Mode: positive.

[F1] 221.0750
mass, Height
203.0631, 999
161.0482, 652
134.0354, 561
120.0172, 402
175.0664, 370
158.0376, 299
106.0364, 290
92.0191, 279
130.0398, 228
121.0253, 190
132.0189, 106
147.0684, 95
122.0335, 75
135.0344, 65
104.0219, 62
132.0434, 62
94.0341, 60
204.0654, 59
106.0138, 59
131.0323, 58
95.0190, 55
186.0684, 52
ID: Mass differences fit H2O to 203.0631. tR 70 s.

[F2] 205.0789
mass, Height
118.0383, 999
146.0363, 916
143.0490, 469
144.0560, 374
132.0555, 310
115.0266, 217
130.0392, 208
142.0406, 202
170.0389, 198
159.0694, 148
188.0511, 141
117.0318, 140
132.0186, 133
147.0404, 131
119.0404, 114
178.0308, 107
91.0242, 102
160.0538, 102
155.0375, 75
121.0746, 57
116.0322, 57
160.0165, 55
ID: Mass differences fit NH3 to 188.0511. tR 71 s.

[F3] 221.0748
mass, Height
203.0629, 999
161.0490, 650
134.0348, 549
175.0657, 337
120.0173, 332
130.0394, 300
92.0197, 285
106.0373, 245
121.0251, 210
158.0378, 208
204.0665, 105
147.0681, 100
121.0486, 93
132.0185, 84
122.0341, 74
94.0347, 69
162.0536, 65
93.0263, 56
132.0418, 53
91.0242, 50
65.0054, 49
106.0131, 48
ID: Mass differences fit H2O to 203.0629. Small ions: 122.0341 C5H4N3O+. tR 73 s.

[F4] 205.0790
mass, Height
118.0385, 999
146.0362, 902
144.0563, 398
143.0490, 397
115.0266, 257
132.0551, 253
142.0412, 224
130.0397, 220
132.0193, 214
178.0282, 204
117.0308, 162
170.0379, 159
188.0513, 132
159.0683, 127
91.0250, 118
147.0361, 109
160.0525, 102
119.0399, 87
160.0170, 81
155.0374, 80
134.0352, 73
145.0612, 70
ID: Mass differences fit NH3 to 188.0513. tR 73 s.

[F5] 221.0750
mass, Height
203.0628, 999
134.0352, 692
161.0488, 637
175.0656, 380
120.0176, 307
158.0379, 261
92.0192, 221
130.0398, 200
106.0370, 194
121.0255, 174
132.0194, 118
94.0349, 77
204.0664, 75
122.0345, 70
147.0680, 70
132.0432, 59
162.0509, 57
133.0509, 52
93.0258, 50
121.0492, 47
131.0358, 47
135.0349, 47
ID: Mass differences fit H2O to 203.0628. Small ions: 122.0345 C5H4N3O+. tR 74 s.

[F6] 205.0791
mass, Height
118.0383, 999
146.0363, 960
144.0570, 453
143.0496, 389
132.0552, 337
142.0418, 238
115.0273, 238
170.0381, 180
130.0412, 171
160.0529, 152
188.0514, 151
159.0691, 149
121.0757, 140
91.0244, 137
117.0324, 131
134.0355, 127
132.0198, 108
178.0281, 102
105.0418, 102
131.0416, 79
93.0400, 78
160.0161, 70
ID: Mass differences fit NH3 to 188.0514. Small ions: 121.0757 C7H9N2+. tR 75 s.

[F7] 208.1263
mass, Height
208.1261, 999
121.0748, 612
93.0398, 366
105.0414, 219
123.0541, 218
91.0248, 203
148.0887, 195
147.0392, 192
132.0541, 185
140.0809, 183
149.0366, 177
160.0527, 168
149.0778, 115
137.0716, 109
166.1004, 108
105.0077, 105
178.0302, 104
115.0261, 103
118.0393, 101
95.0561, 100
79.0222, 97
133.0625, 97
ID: Not annotated. tR 76 s.

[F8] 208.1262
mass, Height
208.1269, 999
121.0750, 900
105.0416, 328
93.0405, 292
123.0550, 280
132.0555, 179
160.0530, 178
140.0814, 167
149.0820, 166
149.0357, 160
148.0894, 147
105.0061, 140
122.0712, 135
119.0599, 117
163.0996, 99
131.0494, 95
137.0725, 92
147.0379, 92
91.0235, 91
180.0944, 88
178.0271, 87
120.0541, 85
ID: No confident match or formula. tR 78 s.

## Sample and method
Organism: Agaricus semotus
Instrument: impact HD
Study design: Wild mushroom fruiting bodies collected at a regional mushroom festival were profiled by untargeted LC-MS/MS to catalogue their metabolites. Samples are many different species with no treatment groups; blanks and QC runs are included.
Extract: methanol
Material: mushroom fruiting body tissue
Setting: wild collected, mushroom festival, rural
Study: Mount Pisgah Mushrooms 2019 Samples
Repository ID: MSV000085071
